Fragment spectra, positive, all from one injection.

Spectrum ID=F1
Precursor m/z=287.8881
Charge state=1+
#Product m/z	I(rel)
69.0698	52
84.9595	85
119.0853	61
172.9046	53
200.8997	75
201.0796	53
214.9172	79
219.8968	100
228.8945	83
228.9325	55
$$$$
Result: Likely inorganic or metal-containing ion. RT = 53 s

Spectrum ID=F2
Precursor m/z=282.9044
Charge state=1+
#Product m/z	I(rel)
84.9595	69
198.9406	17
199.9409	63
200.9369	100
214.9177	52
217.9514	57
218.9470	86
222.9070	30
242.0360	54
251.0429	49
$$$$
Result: Likely inorganic or metal-containing ion. RT = 64 s

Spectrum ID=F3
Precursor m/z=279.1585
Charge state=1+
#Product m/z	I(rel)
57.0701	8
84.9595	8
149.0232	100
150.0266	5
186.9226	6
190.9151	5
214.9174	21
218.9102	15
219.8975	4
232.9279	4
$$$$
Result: Main product ions: 149.0232 C8H5O3+, 57.0701 C4H9+. Likely formula C16H22O4 ([M+H]+, ion C16H23O4+). Likely class: Benzene and substituted derivatives. RT = 55 s.
Structure candidates for C16H22O4 [M+H]+, most likely first: Dibutyl phthalate, CCCCOC(=O)c1ccccc1C(=O)OCCCC: 30%; Diisobutyl phthalate, CC(C)COC(=O)c1ccccc1C(=O)OCC(C)C: 9%; MEHP, CCCCC(CC)COC(=O)c1ccccc1C(=O)O: 3%; Octyl hydrogen phthalate, CCCCCCCCOC(=O)c1ccccc1C(=O)O: 3%; something else: 55%

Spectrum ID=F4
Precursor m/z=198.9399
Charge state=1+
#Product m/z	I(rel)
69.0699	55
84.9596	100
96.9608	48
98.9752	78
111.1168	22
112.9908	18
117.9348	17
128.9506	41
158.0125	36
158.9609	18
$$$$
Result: No confident formula. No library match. RT = 54 s

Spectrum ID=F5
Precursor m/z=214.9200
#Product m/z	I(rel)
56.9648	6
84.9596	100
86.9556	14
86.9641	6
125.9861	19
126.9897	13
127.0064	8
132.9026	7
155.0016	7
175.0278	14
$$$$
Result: Likely inorganic or metal-containing ion. RT = 52 s

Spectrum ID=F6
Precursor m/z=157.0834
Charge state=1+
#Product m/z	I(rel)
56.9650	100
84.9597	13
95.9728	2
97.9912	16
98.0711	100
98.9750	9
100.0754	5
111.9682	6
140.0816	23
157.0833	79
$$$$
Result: Ion formula C6H14NaO3+; adduct and structure open. This ion alone may not settle the call. RT = 65 s

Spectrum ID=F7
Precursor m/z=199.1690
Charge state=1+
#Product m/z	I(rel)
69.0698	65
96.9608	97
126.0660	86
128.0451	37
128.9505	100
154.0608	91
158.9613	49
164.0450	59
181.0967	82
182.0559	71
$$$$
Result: Best ion formula, uncertain: C12H23O2+. Some main peaks are unassigned, so the spectrum may be mixed. RT = 70 s

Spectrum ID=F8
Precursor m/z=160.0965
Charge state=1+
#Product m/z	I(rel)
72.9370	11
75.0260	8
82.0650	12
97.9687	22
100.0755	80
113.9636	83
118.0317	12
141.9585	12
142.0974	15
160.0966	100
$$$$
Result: Losses from the precursor: C2H4O2 to 100.0755. Best ion formula, uncertain: C7H14NO3+. This ion alone may not settle the call. RT = 63 s

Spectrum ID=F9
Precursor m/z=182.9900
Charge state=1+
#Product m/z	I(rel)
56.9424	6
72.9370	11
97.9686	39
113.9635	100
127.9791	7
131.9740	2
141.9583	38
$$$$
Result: Likely inorganic or metal-containing ion. RT = 54 s

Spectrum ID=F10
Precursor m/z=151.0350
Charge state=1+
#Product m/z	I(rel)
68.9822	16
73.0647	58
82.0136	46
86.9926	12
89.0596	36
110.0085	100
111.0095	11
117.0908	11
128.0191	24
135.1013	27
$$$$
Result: No confident formula. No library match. RT = 51 s

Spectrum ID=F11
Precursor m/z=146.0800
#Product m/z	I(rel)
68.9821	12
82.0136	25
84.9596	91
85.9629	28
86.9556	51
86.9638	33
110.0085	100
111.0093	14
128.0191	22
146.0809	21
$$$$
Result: No confident formula. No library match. RT = 60 s

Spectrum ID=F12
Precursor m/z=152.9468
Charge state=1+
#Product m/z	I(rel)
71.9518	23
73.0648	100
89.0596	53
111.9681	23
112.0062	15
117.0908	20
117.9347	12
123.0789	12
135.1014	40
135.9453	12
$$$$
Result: No confident formula. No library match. RT = 69 s

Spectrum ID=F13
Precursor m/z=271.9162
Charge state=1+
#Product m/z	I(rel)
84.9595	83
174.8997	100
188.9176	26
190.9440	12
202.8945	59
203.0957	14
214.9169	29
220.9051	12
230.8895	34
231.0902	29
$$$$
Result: Likely inorganic or metal-containing ion. RT = 61 s

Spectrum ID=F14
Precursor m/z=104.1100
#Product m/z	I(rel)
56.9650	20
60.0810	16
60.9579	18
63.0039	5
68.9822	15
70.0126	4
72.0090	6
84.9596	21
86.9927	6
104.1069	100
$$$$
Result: No confident formula. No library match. RT = 59 s

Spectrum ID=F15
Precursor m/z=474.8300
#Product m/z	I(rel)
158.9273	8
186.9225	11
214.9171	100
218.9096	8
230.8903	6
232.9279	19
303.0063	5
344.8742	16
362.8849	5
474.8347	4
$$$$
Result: Likely inorganic or metal-containing ion. RT = 55 s

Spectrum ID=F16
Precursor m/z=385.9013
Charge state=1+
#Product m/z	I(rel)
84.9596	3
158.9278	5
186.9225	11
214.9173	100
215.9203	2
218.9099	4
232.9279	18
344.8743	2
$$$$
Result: Likely inorganic or metal-containing ion. A better scan would help confirm this. RT = 57 s

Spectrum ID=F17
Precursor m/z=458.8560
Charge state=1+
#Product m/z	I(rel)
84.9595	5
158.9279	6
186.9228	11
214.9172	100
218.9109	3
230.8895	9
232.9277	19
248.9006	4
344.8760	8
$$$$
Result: Likely inorganic or metal-containing ion. RT = 54 s

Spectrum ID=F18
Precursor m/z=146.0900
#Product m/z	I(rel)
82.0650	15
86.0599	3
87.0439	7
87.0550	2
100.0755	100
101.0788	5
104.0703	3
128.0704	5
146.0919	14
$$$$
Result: No confident formula. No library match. RT = 69 s

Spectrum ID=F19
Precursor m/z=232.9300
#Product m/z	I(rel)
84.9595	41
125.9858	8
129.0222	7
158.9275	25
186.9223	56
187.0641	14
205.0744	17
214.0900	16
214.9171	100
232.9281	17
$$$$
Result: Likely inorganic or metal-containing ion. RT = 58 s

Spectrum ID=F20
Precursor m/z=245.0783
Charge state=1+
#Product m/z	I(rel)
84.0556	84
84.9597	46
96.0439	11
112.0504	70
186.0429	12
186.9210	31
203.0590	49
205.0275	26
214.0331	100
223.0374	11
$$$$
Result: Ion formula C12H14NaO4+; adduct and structure open. This ion alone may not settle the call. RT = 66 s

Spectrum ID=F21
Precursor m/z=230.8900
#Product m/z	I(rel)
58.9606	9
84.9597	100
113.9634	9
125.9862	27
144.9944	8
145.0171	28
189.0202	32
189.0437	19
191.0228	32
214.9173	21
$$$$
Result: Likely inorganic or metal-containing ion. A better scan would help confirm this. RT = 51 s

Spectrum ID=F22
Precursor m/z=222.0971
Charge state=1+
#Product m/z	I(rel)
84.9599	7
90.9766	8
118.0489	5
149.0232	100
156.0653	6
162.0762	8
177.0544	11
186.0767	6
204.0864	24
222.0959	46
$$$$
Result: Losses from the precursor: H2O to 204.0864. Fragment formulas: 204.0864 C8H14NO5+, 162.0762 C6H12NO4+. Likely formula C8H15NO6 ([M+H]+, ion C8H16NO6+). Some main peaks are unassigned, so the spectrum may be mixed. RT = 66 s

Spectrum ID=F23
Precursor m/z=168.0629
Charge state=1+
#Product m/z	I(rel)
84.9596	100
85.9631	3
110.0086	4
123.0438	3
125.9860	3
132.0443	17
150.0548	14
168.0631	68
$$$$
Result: Ion formula C6H11NNaO3+; adduct and structure open. This ion alone may not settle the call. Some main peaks are unassigned, so the spectrum may be mixed. RT = 71 s

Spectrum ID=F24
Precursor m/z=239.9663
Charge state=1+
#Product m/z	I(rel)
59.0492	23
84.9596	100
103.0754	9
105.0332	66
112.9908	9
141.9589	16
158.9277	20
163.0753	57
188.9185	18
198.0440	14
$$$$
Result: Likely inorganic or metal-containing ion. A better scan would help confirm this. RT = 51 s

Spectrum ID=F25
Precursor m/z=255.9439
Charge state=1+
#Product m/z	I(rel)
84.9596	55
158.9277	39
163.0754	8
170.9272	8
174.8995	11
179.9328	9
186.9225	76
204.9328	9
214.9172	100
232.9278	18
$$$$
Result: Likely inorganic or metal-containing ion. RT = 51 s

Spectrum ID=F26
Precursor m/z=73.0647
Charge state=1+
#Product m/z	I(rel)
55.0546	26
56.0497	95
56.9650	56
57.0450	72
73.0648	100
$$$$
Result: Losses from the precursor: H2O to 55.0546. Likely formula C4H8O ([M+H]+, ion C4H9O+). RT = 70 s

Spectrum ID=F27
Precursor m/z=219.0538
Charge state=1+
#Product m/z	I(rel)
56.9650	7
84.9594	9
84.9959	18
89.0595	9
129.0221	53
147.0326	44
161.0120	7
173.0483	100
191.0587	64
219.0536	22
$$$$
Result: Reads as calcium adduct ion (CaC8H14NO2Na+). RT = 50 s

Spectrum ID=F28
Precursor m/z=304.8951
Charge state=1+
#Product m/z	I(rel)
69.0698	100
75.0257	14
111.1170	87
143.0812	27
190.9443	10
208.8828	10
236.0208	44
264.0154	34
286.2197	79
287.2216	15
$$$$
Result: Likely inorganic or metal-containing ion. A better scan would help confirm this. RT = 68 s

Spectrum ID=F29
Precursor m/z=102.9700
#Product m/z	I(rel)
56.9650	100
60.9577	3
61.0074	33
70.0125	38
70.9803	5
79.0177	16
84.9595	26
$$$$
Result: Losses from the precursor: H2O to 84.9595, CH2O2 to 56.9650. No confident formula. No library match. RT = 53 s

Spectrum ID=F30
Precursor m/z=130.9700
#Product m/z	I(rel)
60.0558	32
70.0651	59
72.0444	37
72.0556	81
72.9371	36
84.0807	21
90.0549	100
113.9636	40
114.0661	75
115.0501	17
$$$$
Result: Likely inorganic or metal-containing ion. A better scan would help confirm this. RT = 67 s

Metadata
The study covers: Bacteria, Fungi
Instrument: Q Exactive Plus
Sample: extract: 50% methanol soak; method: reverse phase LC-MS/MS, Q Exactive Plus; material: wood shavings extract
Dataset: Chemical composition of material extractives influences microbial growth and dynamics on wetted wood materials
Keywords: metabolomics, built environment, wood
